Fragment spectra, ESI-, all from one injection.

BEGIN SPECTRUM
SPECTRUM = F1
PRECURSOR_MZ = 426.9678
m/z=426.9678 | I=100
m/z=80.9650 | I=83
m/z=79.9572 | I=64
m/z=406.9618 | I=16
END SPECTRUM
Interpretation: Reads as inorganic or metal-containing ion.

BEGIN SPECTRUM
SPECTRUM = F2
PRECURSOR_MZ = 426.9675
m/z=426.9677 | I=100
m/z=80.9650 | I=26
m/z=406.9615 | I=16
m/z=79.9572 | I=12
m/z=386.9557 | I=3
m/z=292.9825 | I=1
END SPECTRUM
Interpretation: Reads as inorganic or metal-containing ion.

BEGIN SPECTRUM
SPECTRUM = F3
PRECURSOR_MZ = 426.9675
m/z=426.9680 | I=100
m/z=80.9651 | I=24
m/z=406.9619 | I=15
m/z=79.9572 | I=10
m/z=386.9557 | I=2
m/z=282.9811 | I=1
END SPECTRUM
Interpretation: Reads as inorganic or metal-containing ion.

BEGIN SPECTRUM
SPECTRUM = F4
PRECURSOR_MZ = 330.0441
m/z=300.0336 | I=100 | ann=C15H10NO4S- (CH2O lost)
m/z=330.0441 | I=36 | ann=C16H12NO5S- precursor
m/z=285.0103 | I=3
END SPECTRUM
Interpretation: C16H12NO5S-; most likely C16H13NO5S as [M-H]-. No structure assigned.

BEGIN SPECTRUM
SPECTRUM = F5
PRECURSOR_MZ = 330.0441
m/z=300.0337 | I=100 | ann=C15H10NO4S- (CH2O lost)
m/z=330.0442 | I=43 | ann=C16H12NO5S- precursor
m/z=285.0102 | I=4
END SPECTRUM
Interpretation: C16H12NO5S-; most likely C16H13NO5S as [M-H]-. No structure assigned.

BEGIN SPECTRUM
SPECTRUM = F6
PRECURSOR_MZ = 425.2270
m/z=357.2396 | I=100 | ann=C18H33N2O5- (CHNaO2 lost)
m/z=358.2424 | I=20
END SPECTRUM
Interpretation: C19H34N2NaO7-; most likely C18H34N2O5 as [M-H+HCOONa]-. No structure assigned. Class: Carboxylic acids and derivatives. Another ion of the same compound would help confirm this.

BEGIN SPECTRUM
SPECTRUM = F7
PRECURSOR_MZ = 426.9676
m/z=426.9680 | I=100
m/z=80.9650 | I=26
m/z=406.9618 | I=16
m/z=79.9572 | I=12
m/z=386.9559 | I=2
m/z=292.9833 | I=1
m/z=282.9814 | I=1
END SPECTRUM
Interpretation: Reads as inorganic or metal-containing ion.

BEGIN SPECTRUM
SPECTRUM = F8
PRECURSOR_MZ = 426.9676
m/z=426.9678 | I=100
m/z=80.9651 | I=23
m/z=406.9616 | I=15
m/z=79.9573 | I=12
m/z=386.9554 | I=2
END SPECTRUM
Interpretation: Reads as inorganic or metal-containing ion.

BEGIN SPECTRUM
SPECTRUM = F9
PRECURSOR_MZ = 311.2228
m/z=311.2229 | I=100 | ann=C18H31O4- precursor
m/z=267.1969 | I=13 | ann=C16H27O3- (C2H4O lost)
m/z=293.2123 | I=11 | ann=C18H29O3- (H2O lost)
END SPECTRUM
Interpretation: C18H31O4-; most likely C18H32O4 as [M-H]-. No structure assigned. Class: Fatty Acyls. A better scan would help confirm this.

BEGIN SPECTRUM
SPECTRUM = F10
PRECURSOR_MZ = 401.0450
m/z=300.0337 | I=100 | ann=C15H10NO4S- (C3H3NO3 lost)
m/z=357.0553 | I=40 | ann=C17H13N2O5S- (CO2 lost)
m/z=100.0041 | I=23 | ann=C3H2NO3-
m/z=314.0494 | I=23 | ann=C16H12NO4S- (C2HNO3 lost)
m/z=81.9756 | I=12 | ann=C3NS-
m/z=225.0431 | I=12 | ann=C13H7NO3-•
m/z=285.0104 | I=10
m/z=179.0047 | I=8
m/z=282.0231 | I=7 | ann=C15H8NO3S- (C3H5NO4 lost)
END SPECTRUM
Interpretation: Best ion formula, uncertain: C18H13N2O7S-. Class: Carboxylic acids and derivatives.

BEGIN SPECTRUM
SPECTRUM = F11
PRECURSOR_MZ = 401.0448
m/z=300.0337 | I=100 | ann=C15H10NO4S- (C3H3NO3 lost)
m/z=357.0552 | I=54 | ann=C17H13N2O5S- (CO2 lost)
m/z=401.0450 | I=35 | ann=C18H13N2O7S- precursor
m/z=314.0494 | I=20 | ann=C16H12NO4S- (C2HNO3 lost)
m/z=100.0041 | I=17 | ann=C3H2NO3-
m/z=329.0602 | I=6 | ann=C16H13N2O4S- (C2O3 lost)
m/z=285.0106 | I=3
END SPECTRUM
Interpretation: C18H13N2O7S-; most likely C18H14N2O7S as [M-H]-. No structure assigned. Class: Carboxylic acids and derivatives.

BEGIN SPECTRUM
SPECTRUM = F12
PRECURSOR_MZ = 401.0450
m/z=300.0340 | I=100 | ann=C15H10NO4S- (C3H3NO3 lost)
m/z=357.0555 | I=38 | ann=C17H13N2O5S- (CO2 lost)
m/z=314.0497 | I=23 | ann=C16H12NO4S- (C2HNO3 lost)
m/z=100.0041 | I=19 | ann=C3H2NO3-
m/z=225.0436 | I=11 | ann=C13H7NO3-•
m/z=81.9756 | I=10 | ann=C3NS-
m/z=285.0103 | I=10
m/z=179.0048 | I=9
m/z=282.0236 | I=8 | ann=C15H8NO3S- (C3H5NO4 lost)
END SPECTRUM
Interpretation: C18H13N2O7S-; most likely C18H14N2O7S as [M-H]-. No structure assigned. Class: Carboxylic acids and derivatives.

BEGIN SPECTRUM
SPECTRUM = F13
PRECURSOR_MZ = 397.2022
m/z=397.2027 | I=100 | ann=C24H29O5- precursor
m/z=123.0452 | I=16 | ann=C7H7O2-
m/z=113.0245 | I=13 | ann=C5H5O3-
m/z=355.1921 | I=9 | ann=C22H27O4- (C2H2O lost)
END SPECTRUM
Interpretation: Best ion formula, uncertain: C24H29O5-.
Candidates for C24H30O5 [M-H]-, with the chance of each: CC(=O)OCC(=O)C1C(C)CC2C3CCC4=CC(=O)C=CC4(C)C34OC4CC21C 15%; Resibufagin, CC12CCC3C(CCC4CC(O)CCC43C=O)C13OC3CC2c1ccc(=O)oc1 10%; CC(=O)OCC(=O)C1C(C)CC2C3CCC4=CC(=O)C=CC4(C)C3C(=O)CC21C 7%; something else 68%

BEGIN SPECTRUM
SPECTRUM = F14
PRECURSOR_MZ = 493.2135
m/z=493.2126 | I=100 | ann=C31H29N2O4- precursor
m/z=435.1718 | I=19 | ann=C28H23N2O3- (C3H6O lost)
m/z=433.1563 | I=7 | ann=C28H21N2O3- (C3H8O lost)
m/z=447.1362 | I=4
m/z=296.2318 | I=3
END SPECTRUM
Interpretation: Best ion formula, uncertain: C31H29N2O4-. A better scan would help confirm this.

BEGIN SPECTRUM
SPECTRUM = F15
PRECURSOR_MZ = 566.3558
m/z=566.3572 | I=100 | ann=C28H48N5O7- precursor
m/z=341.2193 | I=75 | ann=C16H29N4O4-
m/z=441.3082 | I=22 | ann=C22H41N4O5- (C6H7NO2 lost)
m/z=228.1716 | I=10 | ann=C11H22N3O2-
END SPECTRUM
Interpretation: C28H48N5O7-; most likely C28H49N5O7 as [M-H]-. No structure assigned. A better scan would help confirm this.

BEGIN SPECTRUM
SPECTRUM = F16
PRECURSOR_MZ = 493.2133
m/z=493.2127 | I=100 | ann=C31H29N2O4- precursor
m/z=435.1716 | I=19 | ann=C28H23N2O3- (C3H6O lost)
m/z=433.1555 | I=7 | ann=C28H21N2O3- (C3H8O lost)
END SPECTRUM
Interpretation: Best ion formula, uncertain: C31H29N2O4-. A better scan would help confirm this.

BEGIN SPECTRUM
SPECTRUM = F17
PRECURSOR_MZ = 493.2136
m/z=493.2128 | I=100 | ann=C31H29N2O4- precursor
m/z=435.1719 | I=43 | ann=C28H23N2O3- (C3H6O lost)
m/z=433.1561 | I=30 | ann=C28H21N2O3- (C3H8O lost)
m/z=194.0613 | I=12 | ann=C13H8NO-
END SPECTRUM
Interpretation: C31H29N2O4-; most likely C31H30N2O4 as [M-H]-. No structure assigned.
Candidates for C31H30N2O4 [M-H]-, with the chance of each: Cc1ccc(-c2ccccc2C(=O)Nc2ccc(C(=O)N(C)c3ccccc3OCCCO)cc2)cc1 10%; something else 90%

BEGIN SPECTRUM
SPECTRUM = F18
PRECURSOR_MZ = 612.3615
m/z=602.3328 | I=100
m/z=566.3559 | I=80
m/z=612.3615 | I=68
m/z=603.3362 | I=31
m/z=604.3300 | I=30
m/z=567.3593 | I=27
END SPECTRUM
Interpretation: Best ion formula, uncertain: C29H50N5O9-. A better scan would help confirm this.

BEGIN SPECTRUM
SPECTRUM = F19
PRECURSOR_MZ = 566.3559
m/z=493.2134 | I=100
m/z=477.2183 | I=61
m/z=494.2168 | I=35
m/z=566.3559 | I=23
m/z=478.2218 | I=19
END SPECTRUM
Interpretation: Best ion formula, uncertain: C28H48N5O7-. A better scan would help confirm this. Much of the strong signal is not assigned to this ion.

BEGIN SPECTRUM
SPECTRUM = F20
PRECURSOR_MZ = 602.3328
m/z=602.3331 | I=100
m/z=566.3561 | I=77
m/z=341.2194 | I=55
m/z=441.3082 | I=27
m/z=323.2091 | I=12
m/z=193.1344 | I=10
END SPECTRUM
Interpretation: Mass differences fit HCl to 566.3561. Formula: undetermined. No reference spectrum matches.

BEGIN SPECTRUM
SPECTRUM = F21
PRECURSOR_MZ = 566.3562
m/z=341.2196 | I=100 | ann=C16H29N4O4-
m/z=566.3581 | I=36 | ann=C28H48N5O7- precursor
m/z=210.1614 | I=27 | ann=C11H20N3O-
m/z=228.1720 | I=20 | ann=C11H22N3O2-
m/z=441.3080 | I=16 | ann=C22H41N4O5- (C6H7NO2 lost)
END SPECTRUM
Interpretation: C28H48N5O7-; most likely C28H49N5O7 as [M-H]-. No structure assigned. A better scan would help confirm this.

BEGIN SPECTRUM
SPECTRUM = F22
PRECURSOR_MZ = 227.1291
m/z=165.1286 | I=100 | ann=C11H17O- (CH2O3 lost)
m/z=183.1392 | I=64 | ann=C11H19O2- (CO2 lost)
m/z=227.1293 | I=34 | ann=C12H19O4- precursor
END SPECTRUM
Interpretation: A weak lead: FA 12:2;O2, C12H20O4, [M-H]-.

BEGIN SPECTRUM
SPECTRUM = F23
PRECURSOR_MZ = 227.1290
m/z=165.1286 | I=100 | ann=C11H17O- (CH2O3 lost)
m/z=183.1392 | I=69 | ann=C11H19O2- (CO2 lost)
m/z=227.1295 | I=37 | ann=C12H19O4- precursor
END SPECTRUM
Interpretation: A weak lead: FA 12:2;O2, C12H20O4, [M-H]-.

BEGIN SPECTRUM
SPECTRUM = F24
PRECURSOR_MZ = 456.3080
m/z=293.1759 | I=100 | ann=C17H25O4- (C6H17N3O2 lost)
m/z=456.3080 | I=93 | ann=C23H42N3O6- precursor
m/z=294.1792 | I=19
END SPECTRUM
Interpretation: C23H42N3O6-; most likely C23H43N3O6 as [M-H]-. No structure assigned. A better scan would help confirm this.

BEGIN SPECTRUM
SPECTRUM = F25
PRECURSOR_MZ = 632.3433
m/z=632.3433 | I=100 | ann=C29H51ClN5O8- precursor
m/z=596.3666 | I=84 | ann=C29H50N5O8- (HCl lost)
m/z=597.3698 | I=29
m/z=183.1390 | I=20 | ann=C11H19O2-
END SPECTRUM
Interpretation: C29H51ClN5O8-; most likely C29H51N5O8 as [M+Cl]-. No structure assigned. A better scan would help confirm this.
